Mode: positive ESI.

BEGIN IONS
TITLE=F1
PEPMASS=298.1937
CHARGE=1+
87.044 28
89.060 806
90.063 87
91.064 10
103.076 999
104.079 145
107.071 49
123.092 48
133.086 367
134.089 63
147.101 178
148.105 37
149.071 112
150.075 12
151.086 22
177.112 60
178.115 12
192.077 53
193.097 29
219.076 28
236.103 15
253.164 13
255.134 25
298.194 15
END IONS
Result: Ion C13H29O7+, likely [M+H]+ of C13H28O7; structure open. The selected precursor is its M+1 isotope peak. tR 124 s.

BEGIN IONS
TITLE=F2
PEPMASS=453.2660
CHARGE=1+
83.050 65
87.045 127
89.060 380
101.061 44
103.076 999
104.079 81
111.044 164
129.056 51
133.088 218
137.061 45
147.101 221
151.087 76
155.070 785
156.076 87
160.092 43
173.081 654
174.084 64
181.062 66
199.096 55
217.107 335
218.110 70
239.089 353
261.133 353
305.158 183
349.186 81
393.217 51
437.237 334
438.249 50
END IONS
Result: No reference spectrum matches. No formula scored well. Low-mass fragments fit 89.060 C4H9O2+, 87.045 C4H7O2+. tR 213 s.

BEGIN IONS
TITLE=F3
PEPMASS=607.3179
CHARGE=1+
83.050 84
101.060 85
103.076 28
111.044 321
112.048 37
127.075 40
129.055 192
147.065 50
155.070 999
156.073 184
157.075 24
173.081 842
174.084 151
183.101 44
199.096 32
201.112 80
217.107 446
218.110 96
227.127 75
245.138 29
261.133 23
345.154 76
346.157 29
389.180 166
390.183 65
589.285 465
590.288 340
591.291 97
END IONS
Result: Ion formula C28H48NO13+; adduct and structure open. Class: Carboxylic acids and derivatives. The selected precursor is its M+1 isotope peak. tR 320 s.

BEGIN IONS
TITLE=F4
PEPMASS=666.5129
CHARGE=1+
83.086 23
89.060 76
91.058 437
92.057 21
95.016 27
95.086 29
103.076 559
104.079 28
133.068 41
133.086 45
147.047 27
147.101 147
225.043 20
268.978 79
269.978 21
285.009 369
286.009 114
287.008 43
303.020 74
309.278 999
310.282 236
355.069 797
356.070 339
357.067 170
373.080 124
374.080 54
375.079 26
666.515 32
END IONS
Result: Ion C35H72NO10+, likely [M+NH4]+ of C35H68O10; structure open. tR 525 s.

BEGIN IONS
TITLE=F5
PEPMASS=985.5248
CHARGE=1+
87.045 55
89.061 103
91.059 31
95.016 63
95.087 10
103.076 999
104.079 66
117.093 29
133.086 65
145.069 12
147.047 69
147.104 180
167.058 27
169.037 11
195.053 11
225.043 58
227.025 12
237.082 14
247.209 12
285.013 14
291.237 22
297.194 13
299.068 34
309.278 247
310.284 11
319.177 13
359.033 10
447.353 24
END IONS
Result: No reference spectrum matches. No formula scored well. Low-mass fragments fit 89.061 C4H9O2+, 87.045 C4H7O2+. tR 635 s.

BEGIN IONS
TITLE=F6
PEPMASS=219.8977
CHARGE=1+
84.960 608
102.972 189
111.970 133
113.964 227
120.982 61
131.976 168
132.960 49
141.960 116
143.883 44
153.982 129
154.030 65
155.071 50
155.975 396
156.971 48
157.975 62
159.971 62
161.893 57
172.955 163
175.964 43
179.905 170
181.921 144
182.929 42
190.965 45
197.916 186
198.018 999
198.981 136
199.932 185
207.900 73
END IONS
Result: Reads as inorganic or metal-containing ion. tR 666 s.

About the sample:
Organism: Homo sapiens
Instrument: Q Exactive
Preparation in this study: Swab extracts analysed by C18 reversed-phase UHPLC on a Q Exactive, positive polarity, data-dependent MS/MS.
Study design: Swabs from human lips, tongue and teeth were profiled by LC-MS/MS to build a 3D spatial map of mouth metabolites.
Method: C18 RP-UHPLC, Q Exactive, positive mode
Material: mouth swab
Title: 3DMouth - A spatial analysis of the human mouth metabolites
